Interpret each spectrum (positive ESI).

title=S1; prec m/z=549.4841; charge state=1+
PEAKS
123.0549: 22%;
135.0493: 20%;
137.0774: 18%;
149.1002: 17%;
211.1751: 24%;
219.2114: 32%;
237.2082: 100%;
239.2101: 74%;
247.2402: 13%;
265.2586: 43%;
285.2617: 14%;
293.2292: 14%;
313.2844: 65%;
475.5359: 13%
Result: The ion is C35H65O4+. This scan alone may not settle the call. Much of the strong signal is not assigned to this ion. It comes off at 56.0 min.

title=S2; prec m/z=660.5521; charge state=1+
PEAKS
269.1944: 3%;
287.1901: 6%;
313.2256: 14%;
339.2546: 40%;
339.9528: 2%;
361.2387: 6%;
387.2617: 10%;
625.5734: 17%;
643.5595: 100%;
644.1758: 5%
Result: Best ion formula, uncertain: C41H74NO5+. This scan alone may not settle the call. It comes off at 56.5 min.

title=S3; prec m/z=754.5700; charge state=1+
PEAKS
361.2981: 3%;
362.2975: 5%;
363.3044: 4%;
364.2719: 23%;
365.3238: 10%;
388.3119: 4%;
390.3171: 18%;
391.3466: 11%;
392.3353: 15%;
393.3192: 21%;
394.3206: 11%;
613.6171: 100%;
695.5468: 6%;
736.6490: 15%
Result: Best ion formula, uncertain: C43H81NO7P+. This scan alone may not settle the call. It comes off at 57.1 min.

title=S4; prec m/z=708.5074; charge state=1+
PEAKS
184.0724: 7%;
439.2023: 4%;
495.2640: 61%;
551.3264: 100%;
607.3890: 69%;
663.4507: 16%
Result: Mass differences fit C2H7N to 663.4507. Formula candidates: C44H71NO4P+, score 0.13. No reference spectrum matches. It comes off at 55.9 min.

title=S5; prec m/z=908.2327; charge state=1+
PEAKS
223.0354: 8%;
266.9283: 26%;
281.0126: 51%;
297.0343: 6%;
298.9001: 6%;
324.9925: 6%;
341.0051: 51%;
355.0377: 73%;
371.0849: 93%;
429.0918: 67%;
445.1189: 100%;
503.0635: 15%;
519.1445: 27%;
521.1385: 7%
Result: Reads as siloxane background ion. This scan alone may not settle the call. It comes off at 57.0 min.

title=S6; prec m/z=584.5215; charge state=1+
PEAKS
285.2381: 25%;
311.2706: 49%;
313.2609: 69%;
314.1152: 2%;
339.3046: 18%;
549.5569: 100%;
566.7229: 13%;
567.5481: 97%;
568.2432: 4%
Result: Best ion formula, uncertain: C35H70NO5+. This scan alone may not settle the call. Much of the strong signal is not assigned to this ion. It comes off at 55.9 min.

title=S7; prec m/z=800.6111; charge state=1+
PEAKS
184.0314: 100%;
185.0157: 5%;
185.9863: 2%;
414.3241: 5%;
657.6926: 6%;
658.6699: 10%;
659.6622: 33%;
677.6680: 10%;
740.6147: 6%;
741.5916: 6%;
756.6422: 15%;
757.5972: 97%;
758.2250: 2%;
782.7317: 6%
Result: Best ion formula, uncertain: C45H87NO8P+. This scan alone may not settle the call. It comes off at 57.2 min.

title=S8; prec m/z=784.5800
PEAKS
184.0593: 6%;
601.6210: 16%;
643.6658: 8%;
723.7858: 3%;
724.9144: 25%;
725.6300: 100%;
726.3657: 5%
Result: Best ion formula, uncertain: C44H83NO8P+. Much of the strong signal is not assigned to this ion. It comes off at 57.5 min.

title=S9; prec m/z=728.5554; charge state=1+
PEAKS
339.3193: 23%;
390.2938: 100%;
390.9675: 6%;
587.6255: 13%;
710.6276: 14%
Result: Best ion formula, uncertain: C41H79NO7P+. This scan alone may not settle the call. It comes off at 55.9 min.

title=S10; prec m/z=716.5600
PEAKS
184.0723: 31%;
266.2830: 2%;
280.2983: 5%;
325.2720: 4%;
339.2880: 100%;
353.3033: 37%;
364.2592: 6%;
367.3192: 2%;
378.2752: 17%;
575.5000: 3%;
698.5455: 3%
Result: Formula candidates: C47H74NO4+, score 0.18. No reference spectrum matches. It comes off at 57.4 min.

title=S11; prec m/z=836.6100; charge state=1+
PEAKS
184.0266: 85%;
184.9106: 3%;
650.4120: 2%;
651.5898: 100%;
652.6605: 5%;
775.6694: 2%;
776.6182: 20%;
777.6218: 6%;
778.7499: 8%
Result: Best ion formula, uncertain: C48H87NO8P+. This scan alone may not settle the call. It comes off at 55.8 min.

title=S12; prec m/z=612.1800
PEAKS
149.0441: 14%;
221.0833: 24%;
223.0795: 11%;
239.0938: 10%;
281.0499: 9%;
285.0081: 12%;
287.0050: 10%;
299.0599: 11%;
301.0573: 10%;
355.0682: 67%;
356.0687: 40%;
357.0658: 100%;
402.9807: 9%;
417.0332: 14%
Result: Reads as siloxane background ion. This scan alone may not settle the call. It comes off at 56.4 min.

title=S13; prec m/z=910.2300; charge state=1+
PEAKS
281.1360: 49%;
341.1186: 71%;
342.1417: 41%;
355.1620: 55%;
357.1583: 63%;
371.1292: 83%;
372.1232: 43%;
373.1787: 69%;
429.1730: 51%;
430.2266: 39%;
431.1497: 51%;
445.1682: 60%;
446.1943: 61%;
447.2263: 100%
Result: Reads as siloxane background ion. This scan alone may not settle the call. It comes off at 57.1 min.

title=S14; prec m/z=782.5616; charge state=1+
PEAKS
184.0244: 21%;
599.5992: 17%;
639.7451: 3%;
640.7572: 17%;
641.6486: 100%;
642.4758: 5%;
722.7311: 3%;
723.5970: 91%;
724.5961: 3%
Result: The ion is C42H82NNaO8P+. This scan alone may not settle the call. It comes off at 56.2 min.

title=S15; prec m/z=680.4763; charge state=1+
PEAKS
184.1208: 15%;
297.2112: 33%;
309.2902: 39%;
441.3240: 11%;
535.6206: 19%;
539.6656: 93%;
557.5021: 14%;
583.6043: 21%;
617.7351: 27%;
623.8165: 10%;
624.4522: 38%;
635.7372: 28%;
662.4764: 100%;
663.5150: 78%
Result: Best ion formula, uncertain: C42H67NO4P+. Another ion of the same compound would help confirm this. Much of the strong signal is not assigned to this ion. It comes off at 55.9 min.

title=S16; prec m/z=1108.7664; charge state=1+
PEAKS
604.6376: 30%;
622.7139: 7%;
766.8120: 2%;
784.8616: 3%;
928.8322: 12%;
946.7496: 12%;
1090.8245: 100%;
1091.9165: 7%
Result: Best ion formula, uncertain: C58H110NO18+. This scan alone may not settle the call. Much of the strong signal is not assigned to this ion. It comes off at 56.9 min.

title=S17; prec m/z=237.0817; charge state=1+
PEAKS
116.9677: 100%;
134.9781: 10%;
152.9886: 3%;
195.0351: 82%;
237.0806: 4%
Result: Likely calcium adduct ion: CaC8H21O3S+. It comes off at 57.4 min.

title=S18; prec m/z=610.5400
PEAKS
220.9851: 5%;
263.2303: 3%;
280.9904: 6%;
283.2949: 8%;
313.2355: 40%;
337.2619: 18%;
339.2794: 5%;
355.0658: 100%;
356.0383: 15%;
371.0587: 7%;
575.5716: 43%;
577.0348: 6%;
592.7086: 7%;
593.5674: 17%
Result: Best ion formula, uncertain: C37H72NO5+. This scan alone may not settle the call. Much of the strong signal is not assigned to this ion. It comes off at 57.0 min.

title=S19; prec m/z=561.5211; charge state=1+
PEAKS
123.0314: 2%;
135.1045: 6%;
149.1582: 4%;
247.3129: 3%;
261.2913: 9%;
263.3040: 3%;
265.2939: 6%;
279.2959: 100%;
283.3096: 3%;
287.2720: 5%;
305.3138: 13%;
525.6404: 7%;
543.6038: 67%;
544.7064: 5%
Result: Best ion formula, uncertain: C37H69O3+. This scan alone may not settle the call. Much of the strong signal is not assigned to this ion. It comes off at 55.8 min.

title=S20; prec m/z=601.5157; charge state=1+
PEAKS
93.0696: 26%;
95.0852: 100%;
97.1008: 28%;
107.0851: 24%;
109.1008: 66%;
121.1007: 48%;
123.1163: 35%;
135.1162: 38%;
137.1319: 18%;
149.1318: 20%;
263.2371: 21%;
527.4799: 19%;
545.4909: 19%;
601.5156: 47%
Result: Ion C39H69O4+, likely [M+H-H2O]+ of C39H70O5; structure open. It comes off at 56.9 min.
Peaks:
- 601.5156 precursor
- 545.4909 C36H65O3+ (C3H4O lost)
- 527.4799 C36H63O2+ (C3H6O2 lost)
- 149.1318 C11H17+
- 137.1319 C10H17+
- 135.1162 C10H15+
- 123.1163 C9H15+
- 121.1007 C9H13+
- 109.1008 C8H13+
- 107.0851 C8H11+
- 97.1008 C7H13+
- 95.0852 C7H11+
- 93.0696 C7H9+

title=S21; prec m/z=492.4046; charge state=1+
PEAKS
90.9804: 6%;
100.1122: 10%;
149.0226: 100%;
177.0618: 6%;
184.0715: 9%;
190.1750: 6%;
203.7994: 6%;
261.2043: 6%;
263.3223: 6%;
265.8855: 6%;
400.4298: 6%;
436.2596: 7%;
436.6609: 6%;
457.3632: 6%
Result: By mass alone: 100.1122 C6H14N+. Formula candidates: C27H58NO4S+, score 0.09. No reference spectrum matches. It comes off at 56.6 min.

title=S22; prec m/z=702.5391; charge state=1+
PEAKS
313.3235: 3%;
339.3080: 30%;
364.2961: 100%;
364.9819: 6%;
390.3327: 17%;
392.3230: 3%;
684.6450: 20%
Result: Ion C39H77NO7P+, likely [M+H]+ of C39H76NO7P; structure open. Likely class: Glycerophospholipids. This scan alone may not settle the call. It comes off at 56.5 min.
Peaks:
- 364.2961 C19H43NO3P+

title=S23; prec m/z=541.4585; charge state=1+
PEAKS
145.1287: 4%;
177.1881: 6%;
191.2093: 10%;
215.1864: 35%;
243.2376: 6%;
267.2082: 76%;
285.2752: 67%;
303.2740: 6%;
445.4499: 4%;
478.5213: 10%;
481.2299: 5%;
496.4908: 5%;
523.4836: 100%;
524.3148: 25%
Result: The ion is C36H61O3+. This scan alone may not settle the call. Much of the strong signal is not assigned to this ion. It comes off at 56.7 min.

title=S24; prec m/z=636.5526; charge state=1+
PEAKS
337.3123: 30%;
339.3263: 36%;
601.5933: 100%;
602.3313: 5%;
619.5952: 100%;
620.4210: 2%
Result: The ion is C39H74NO5+. This scan alone may not settle the call. Much of the strong signal is not assigned to this ion. It comes off at 56.9 min.

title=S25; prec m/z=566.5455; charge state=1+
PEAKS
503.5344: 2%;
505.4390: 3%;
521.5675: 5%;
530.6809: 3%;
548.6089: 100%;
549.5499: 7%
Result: Best ion formula, uncertain: C36H72NO3+. This scan alone may not settle the call. Much of the strong signal is not assigned to this ion. It comes off at 56.4 min.

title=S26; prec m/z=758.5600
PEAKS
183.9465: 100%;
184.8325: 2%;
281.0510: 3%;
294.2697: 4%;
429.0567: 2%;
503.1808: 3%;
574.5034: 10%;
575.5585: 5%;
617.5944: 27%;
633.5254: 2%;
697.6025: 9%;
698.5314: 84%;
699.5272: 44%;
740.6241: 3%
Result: Best ion formula, uncertain: C40H82NNaO8P+. Another ion of the same compound would help confirm this. Much of the strong signal is not assigned to this ion. It comes off at 56.9 min.

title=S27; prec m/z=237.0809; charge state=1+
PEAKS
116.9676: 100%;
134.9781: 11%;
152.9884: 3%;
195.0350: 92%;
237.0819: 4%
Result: Likely calcium adduct ion: CaC8H21O3S+. It comes off at 56.4 min.

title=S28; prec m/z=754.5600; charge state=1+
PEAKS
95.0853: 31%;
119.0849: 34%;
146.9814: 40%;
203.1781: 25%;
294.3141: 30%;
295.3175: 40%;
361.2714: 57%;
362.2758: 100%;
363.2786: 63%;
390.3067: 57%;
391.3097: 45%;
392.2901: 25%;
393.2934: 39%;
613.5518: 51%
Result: By mass alone: 119.0849 C9H11+, 95.0853 C7H11+. Formula: undetermined. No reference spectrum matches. It comes off at 56.0 min.

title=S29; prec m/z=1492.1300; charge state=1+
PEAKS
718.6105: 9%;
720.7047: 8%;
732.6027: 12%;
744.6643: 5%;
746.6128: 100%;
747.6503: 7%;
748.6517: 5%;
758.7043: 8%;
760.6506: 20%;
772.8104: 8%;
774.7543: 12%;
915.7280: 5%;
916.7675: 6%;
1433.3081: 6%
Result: Best ion formula, uncertain: C82H161N2O16P2+. Another ion of the same compound would help confirm this. Much of the strong signal is not assigned to this ion. It comes off at 57.2 min.

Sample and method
Organism or sample type: Mus musculus
Instrument: LTQ Orbitrap Velos
Material: lung
Method: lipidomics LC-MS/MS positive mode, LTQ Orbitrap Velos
Time: 4 days
Title: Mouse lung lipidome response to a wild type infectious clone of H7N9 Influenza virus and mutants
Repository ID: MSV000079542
